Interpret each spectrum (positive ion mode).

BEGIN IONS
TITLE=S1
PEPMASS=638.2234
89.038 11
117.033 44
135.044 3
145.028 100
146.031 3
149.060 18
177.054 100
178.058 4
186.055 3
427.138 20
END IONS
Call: Tentative composition C33H36NO12+. Confidence 0.74. Energy setting: 27.5.
Annotated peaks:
- 427.138 = C23H23O8+
- 177.054 = C10H9O3+
- 149.060 = C9H9O2+
- 145.028 = C9H5O2+
- 117.033 = C8H5O+
- 89.038 = C7H5+

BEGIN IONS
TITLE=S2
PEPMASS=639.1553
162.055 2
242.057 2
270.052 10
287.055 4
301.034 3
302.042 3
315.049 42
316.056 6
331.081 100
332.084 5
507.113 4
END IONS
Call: Likely formula C28H30O17 ([M+H]+, ion C28H31O17+). Class: Flavonoids. Confidence 0.79. Energy setting: 27.5.
Annotated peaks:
- 331.081 = C17H15O7+
- 315.049 = C16H11O7+
- 287.055 = C15H11O6+
- 270.052 = C15H10O5+•

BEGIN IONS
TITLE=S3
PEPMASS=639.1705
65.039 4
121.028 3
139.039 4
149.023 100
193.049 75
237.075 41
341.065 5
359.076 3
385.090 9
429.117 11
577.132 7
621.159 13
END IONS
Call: Tentatively O=C(OCCO)c1ccc(C(=O)OCCOC(=O)c2ccc(C(=O)OCCOC(=O)c3ccc(C(=O)OCCO)cc3)cc2)cc1 or a related isomer (C32H30O14, [M+H]+). Confidence 0.52. Energy setting: 27.5.
Annotated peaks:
- 621.159 = C32H29O13+ (loss of H2O)
- 577.132 = C30H25O12+ (loss of C2H6O2)
- 429.117 = C22H21O9+
- 385.090 = C20H17O8+
- 341.065 = C18H13O7+
- 237.075 = C12H13O5+
- 193.049 = C10H9O4+
- 149.023 = C8H5O3+
- 65.039 = C5H5+
Structure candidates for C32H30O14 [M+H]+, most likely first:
- O=C(OCCO)c1ccc(C(=O)OCCOC(=O)c2ccc(C(=O)OCCOC(=O)c3ccc(C(=O)OCCO)cc3)cc2)cc1, p=0.39
- O=C(OCCO)c1cccc(C(=O)OCCOC(=O)c2ccc(C(=O)OCCOC(=O)c3cccc(C(=O)OCCO)c3)cc2)c1, p=0.04
- none of these, p=0.57

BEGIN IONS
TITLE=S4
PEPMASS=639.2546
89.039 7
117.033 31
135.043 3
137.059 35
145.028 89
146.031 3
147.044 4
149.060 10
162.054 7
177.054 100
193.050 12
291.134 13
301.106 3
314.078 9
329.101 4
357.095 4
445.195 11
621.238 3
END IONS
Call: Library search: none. Formula candidates: C33H39N2O11+ (92% of fragment height). Low-mass fragments fit 89.039 C7H5+. Energy setting: 27.5.

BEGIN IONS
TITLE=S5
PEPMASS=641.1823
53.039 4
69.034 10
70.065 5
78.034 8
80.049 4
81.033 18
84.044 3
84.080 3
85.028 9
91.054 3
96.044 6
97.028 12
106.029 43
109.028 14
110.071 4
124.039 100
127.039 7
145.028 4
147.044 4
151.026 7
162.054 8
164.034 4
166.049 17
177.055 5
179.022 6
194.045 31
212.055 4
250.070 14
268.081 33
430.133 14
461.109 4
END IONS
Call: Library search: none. Formula candidates: C27H33N2O16+ (100% of fragment height). Assuming C27H33N2O16+: fragment formulas: 430.133 C18H24NO11+, 268.081 C12H14NO6+, 250.070 C12H12NO5+, 212.055 C9H10NO5+, 194.045 C9H8NO4+, 177.055 C10H9O3+, 166.049 C8H8NO3+, 164.034 C8H6NO3+, 162.054 C9H8NO2+, 147.044 C9H7O2+, 145.028 C9H5O2+, 127.039 C6H7O3+, 124.039 C6H6NO2+, 109.028 C6H5O2+, 106.029 C6H4NO+, 97.028 C5H5O2+, 96.044 C5H6NO+, 85.028 C4H5O2+, 81.033 C5H5O+, 78.034 C5H4N+, 70.065 C4H8N+, 69.034 C4H5O+, 53.039 C4H5+. Energy setting: 27.5.

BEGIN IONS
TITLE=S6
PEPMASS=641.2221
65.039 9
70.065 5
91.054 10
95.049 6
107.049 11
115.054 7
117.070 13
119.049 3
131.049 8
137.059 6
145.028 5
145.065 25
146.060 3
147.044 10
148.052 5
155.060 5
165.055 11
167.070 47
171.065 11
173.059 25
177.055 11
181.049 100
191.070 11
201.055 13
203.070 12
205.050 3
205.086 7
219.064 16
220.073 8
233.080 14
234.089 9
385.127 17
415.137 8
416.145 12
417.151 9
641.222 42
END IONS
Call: Likely formula C33H36O13 ([M+H]+, ion C33H37O13+). Class: Furanoid lignans. Confidence 0.76. Energy setting: 27.5.
Annotated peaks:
- 641.222 = C33H37O13+ precursor
- 416.145 = C22H24O8+•
- 415.137 = C22H23O8+
- 385.127 = C21H21O7+
- 233.080 = C13H13O4+
- 219.064 = C12H11O4+
- 205.086 = C12H13O3+
- 203.070 = C12H11O3+
- 201.055 = C12H9O3+
- 191.070 = C11H11O3+
- 181.049 = C9H9O4+
- 177.055 = C10H9O3+
- 173.059 = C11H9O2+
- 171.065 = C8H11O4+
- 167.070 = C9H11O3+
- 165.055 = C9H9O3+
- 147.044 = C9H7O2+
- 145.065 = C10H9O+
- 145.028 = C9H5O2+
- 137.059 = C8H9O2+
- 131.049 = C9H7O+
- 117.070 = C9H9+
- 115.054 = C9H7+
- 107.049 = C7H7O+
- 95.049 = C6H7O+
- 91.054 = C7H7+
- 65.039 = C5H5+

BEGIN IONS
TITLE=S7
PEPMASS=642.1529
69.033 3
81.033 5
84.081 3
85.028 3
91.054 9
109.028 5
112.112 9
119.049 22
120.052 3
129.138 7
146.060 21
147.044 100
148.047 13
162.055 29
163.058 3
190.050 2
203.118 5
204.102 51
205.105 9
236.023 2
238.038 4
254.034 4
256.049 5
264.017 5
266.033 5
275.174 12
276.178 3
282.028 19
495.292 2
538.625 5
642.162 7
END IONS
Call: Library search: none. No formula scored well. Low-mass fragments fit 129.138 C7H17N2+, 112.112 C7H14N+, 109.028 C6H5O2+, 91.054 C7H7+. Energy setting: 27.5.

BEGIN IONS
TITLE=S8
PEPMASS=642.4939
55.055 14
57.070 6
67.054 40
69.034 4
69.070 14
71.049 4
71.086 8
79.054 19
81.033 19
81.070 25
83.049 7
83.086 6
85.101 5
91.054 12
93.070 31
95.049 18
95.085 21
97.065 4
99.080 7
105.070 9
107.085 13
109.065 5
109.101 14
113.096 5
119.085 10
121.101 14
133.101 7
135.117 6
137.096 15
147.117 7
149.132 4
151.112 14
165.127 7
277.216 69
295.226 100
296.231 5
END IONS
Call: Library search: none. Formula candidates: C36H68NO8+ (100% of fragment height). Assuming C36H68NO8+: fragment formulas: 295.226 C18H31O3+, 277.216 C18H29O2+, 165.127 C11H17O+, 151.112 C10H15O+, 149.132 C11H17+, 147.117 C11H15+, 137.096 C9H13O+, 135.117 C10H15+, 133.101 C10H13+, 121.101 C9H13+, 119.085 C9H11+, 113.096 C7H13O+, 109.101 C8H13+, 109.065 C7H9O+, 107.085 C8H11+, 105.070 C8H9+, 99.080 C6H11O+, 97.065 C6H9O+, 95.085 C7H11+, 95.049 C6H7O+, 93.070 C7H9+, 91.054 C7H7+, 85.101 C6H13+, 83.086 C6H11+, 83.049 C5H7O+, 81.070 C6H9+, 81.033 C5H5O+, 79.054 C6H7+, 71.086 C5H11+, 71.049 C4H7O+, 69.070 C5H9+, 69.034 C4H5O+, 67.054 C5H7+, 57.070 C4H9+, 55.055 C4H7+. Energy setting: 27.5.

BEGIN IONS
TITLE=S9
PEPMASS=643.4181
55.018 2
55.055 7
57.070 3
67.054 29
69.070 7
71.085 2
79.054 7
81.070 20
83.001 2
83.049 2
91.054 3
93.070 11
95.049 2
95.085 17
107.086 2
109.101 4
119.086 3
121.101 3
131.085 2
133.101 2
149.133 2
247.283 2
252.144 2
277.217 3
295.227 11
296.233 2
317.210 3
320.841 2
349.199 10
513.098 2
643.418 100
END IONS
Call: Tentative composition C36H60NaO8+. Confidence 0.68. Energy setting: 27.5.
Annotated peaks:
- 643.418 = C36H60NaO8+ precursor
- 317.210 = C20H29O3+
- 295.227 = C18H31O3+
- 277.217 = C18H29O2+
- 149.133 = C11H17+
- 133.101 = C10H13+
- 131.085 = C10H11+
- 121.101 = C9H13+
- 119.086 = C9H11+
- 109.101 = C8H13+
- 107.086 = C8H11+
- 95.085 = C7H11+
- 95.049 = C6H7O+
- 93.070 = C7H9+
- 91.054 = C7H7+
- 83.049 = C5H7O+
- 81.070 = C6H9+
- 79.054 = C6H7+
- 71.085 = C5H11+
- 69.070 = C5H9+
- 67.054 = C5H7+
- 57.070 = C4H9+
- 55.055 = C4H7+
- 55.018 = C3H3O+

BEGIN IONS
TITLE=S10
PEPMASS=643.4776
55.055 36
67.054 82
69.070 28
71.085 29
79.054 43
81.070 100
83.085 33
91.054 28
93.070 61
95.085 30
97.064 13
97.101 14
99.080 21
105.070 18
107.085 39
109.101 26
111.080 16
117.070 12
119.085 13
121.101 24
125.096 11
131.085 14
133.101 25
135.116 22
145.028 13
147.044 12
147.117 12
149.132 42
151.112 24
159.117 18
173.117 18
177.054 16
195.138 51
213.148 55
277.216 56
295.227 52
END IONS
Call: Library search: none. Formula candidates: C36H67O9+ (100% of fragment height). If right, neutral C36H66O9, [M+H]+. Assuming C36H67O9+: peaks explained: 295.227 C18H31O3+, 277.216 C18H29O2+, 213.148 C12H21O3+, 195.138 C12H19O2+, 177.054 C10H9O3+, 173.117 C9H17O3+, 159.117 C12H15+, 151.112 C10H15O+, 149.132 C11H17+, 147.117 C11H15+, 147.044 C9H7O2+, 145.028 C9H5O2+, 135.116 C10H15+, 133.101 C10H13+, 131.085 C10H11+, 125.096 C8H13O+, 121.101 C9H13+, 119.085 C9H11+, 117.070 C9H9+, 111.080 C7H11O+, 109.101 C8H13+, 107.085 C8H11+, 105.070 C8H9+, 99.080 C6H11O+, 97.101 C7H13+, 97.064 C6H9O+, 95.085 C7H11+, 93.070 C7H9+, 91.054 C7H7+, 83.085 C6H11+, 81.070 C6H9+, 79.054 C6H7+, 71.085 C5H11+, 69.070 C5H9+, 67.054 C5H7+, 55.055 C4H7+. Energy setting: 27.5.

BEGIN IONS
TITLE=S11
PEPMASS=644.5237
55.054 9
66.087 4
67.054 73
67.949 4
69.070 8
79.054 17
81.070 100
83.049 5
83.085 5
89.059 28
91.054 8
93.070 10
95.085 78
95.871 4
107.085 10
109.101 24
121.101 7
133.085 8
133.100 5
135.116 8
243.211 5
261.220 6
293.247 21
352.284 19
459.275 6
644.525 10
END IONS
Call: Tentative composition C40H70NO5+. Confidence 0.55. Energy setting: 27.5.
Annotated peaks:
- 644.525 = C40H70NO5+ precursor
- 352.284 = C21H38NO3+
- 293.247 = C19H33O2+
- 243.211 = C18H27+
- 135.116 = C10H15+
- 133.100 = C10H13+
- 121.101 = C9H13+
- 109.101 = C8H13+
- 107.085 = C8H11+
- 95.085 = C7H11+
- 93.070 = C7H9+
- 91.054 = C7H7+
- 83.085 = C6H11+
- 83.049 = C5H7O+
- 81.070 = C6H9+
- 79.054 = C6H7+
- 69.070 = C5H9+
- 67.054 = C5H7+
- 55.054 = C4H7+

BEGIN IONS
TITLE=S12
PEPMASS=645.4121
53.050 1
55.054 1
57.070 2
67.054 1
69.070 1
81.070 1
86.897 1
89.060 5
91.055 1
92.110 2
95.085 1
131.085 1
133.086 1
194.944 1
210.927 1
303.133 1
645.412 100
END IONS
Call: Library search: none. No formula scored well. Low-mass fragments fit 133.086 C6H13O3+, 131.085 C10H11+, 95.085 C7H11+, 91.055 C7H7+, 89.060 C4H9O2+, 81.070 C6H9+, 69.070 C5H9+, 67.054 C5H7+, 57.070 C4H9+, 55.054 C4H7+. Commonly read as 133.086 (polyethylene glycol unit), 91.055 (benzyl or tropylium), 89.060 (polyethylene glycol unit), though other structures fit. Energy setting: 27.5.

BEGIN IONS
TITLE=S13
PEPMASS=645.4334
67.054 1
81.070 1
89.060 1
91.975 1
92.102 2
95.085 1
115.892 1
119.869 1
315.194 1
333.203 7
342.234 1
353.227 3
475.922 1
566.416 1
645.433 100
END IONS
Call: Tentative composition C36H62NaO8+. Confidence 0.55. Energy setting: 27.5.
Annotated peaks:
- 645.433 = C36H62NaO8+ precursor
- 342.234 = C26H30+•
- 333.203 = C18H30NaO4+
- 95.085 = C7H11+
- 81.070 = C6H9+
- 67.054 = C5H7+

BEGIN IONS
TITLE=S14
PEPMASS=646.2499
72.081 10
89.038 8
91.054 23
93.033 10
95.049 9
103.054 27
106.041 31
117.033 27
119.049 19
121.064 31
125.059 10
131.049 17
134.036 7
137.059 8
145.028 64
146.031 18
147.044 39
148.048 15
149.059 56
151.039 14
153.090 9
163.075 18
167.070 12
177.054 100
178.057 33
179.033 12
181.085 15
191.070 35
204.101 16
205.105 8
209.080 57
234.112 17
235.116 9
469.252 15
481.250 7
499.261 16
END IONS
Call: Tentative composition C32H40NO13+. Confidence 0.56. Energy setting: 27.5.
Annotated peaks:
- 234.112 = C13H16NO3+
- 209.080 = C11H13O4+
- 204.101 = C12H14NO2+
- 191.070 = C11H11O3+
- 181.085 = C10H13O3+
- 179.033 = C9H7O4+
- 177.054 = C10H9O3+
- 167.070 = C9H11O3+
- 163.075 = C10H11O2+
- 153.090 = C9H13O2+
- 151.039 = C8H7O3+
- 149.059 = C9H9O2+
- 147.044 = C9H7O2+
- 145.028 = C9H5O2+
- 137.059 = C8H9O2+
- 131.049 = C9H7O+
- 125.059 = C7H9O2+
- 121.064 = C8H9O+
- 119.049 = C8H7O+
- 117.033 = C8H5O+
- 106.041 = C7H6O+•
- 103.054 = C8H7+
- 95.049 = C6H7O+
- 93.033 = C6H5O+
- 91.054 = C7H7+
- 89.038 = C7H5+
- 72.081 = C4H10N+

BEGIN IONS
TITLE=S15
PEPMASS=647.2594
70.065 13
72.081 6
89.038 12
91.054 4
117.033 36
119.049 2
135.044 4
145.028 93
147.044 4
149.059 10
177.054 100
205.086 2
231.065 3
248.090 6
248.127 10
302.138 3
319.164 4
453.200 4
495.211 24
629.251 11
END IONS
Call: Tentative composition C35H39N2O10+. Confidence 0.52. Energy setting: 27.5.
Annotated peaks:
- 629.251 = C35H37N2O9+ (loss of H2O)
- 495.211 = C27H31N2O7+ (loss of C8H8O3)
- 453.200 = C25H29N2O6+ (loss of C10H10O4)
- 248.127 = C14H18NO3+
- 177.054 = C10H9O3+
- 149.059 = C9H9O2+
- 145.028 = C9H5O2+
- 135.044 = C8H7O2+
- 117.033 = C8H5O+
- 89.038 = C7H5+
- 72.081 = C4H10N+
- 70.065 = C4H8N+

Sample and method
Study organism: Zea mays
Mass spectrometer: Q Exactive
Study: Reference metabolome of Zea mays, several tissues, redundant spectra removed
